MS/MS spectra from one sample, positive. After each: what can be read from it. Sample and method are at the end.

Scan(id="F1", selectedIonMz=579.3500, charge="1+", mass_to_charge=np.array([86.0966,72.0811,70.0655,120.0807,579.3504,110.0716,136.0753,129.1023,84.0444,84.0809,143.1182,173.1287,430.3115,104.0534,157.1341,116.0709,185.1656,213.1601,201.1234,145.0984,467.2548,115.9192,87.0551,74.0604,423.0266,341.3435]), h=np.array([100,54,40,34,26,16,16,15,9,7,7,7,5,5,5,5,5,5,5,5,4,4,4,4,4,4]), label=["C5H12N+","C4H10N+","C4H8N+","C8H10N+","precursor","C5H8N3+","C8H10NO+","C6H13N2O+","C4H6NO+","C5H10N+","C7H15N2O+","C8H17N2O2+","","","C8H17N2O+","C5H10NO2+","C10H21N2O+","C11H21N2O2+","C9H17N2O3+","","","","C3H7N2O+","C3H8NO+","",""])
Annotation: Ion formula probably C28H47N6O7+. This ion alone may not settle the call. Elutes at 3.4 min.

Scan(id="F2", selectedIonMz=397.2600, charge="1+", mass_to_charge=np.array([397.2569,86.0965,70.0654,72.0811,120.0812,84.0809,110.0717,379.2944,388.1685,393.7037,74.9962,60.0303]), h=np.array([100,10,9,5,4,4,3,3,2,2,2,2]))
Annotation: Fragments with one fitting formula: 120.0812 C8H10N+, 110.0717 C5H8N3+, 86.0965 C5H12N+, 84.0809 C5H10N+, 72.0811 C4H10N+, 70.0654 C4H8N+. Possible markers: 120.0812 (phenylalanine immonium), 110.0717 (histidine immonium), 86.0965 (leucine or isoleucine immonium). Candidate ion formulas, none certain: C23H33N4O2+ (score 0.49, explains 65%). Elutes at 3.4 min.

Scan(id="F3", selectedIonMz=811.4337, charge="1+", mass_to_charge=np.array([86.0966,70.0656,72.0811,84.0809,84.0445,136.0762,454.3020,120.0809,185.1286,110.0712,242.1496,157.1342,201.1227,129.1026,245.1133,781.2642,799.4309,185.1653,173.0924,430.3997,733.5163,102.0551,143.1185,132.1136,149.8260,77.9282,56.0051]), h=np.array([100,67,46,27,27,16,14,14,13,12,12,11,10,9,9,8,8,8,8,8,8,7,7,7,7,6,6]), label=["C5H12N+","C4H8N+","C4H10N+","C5H10N+","C4H6NO+","C8H10NO+","","C8H10N+","C9H17N2O2+","C5H8N3+","C11H20N3O3+","C8H17N2O+","","C6H13N2O+","","","","C10H21N2O+","C7H13N2O3+","","","C4H8NO2+","C7H15N2O+","C5H14N3O+","","",""])
Annotation: Ion C38H60N8NaO10+, likely [M+Na]+ of C38H60N8O10; structure open. Likely class: Polypeptides. This ion alone may not settle the call. Elutes at 3.4 min.

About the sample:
Organism or sample type: Mus musculus
Mass spectrometer: Q Exactive
Preparation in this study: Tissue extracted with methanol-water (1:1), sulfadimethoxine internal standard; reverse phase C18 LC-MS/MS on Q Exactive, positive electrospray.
This injection: method: reverse phase C18, positive ESI, Q Exactive; material: caecum; extract: methanol-water (1:1)
Dataset: ABX 3D Mouse Plates 1-16
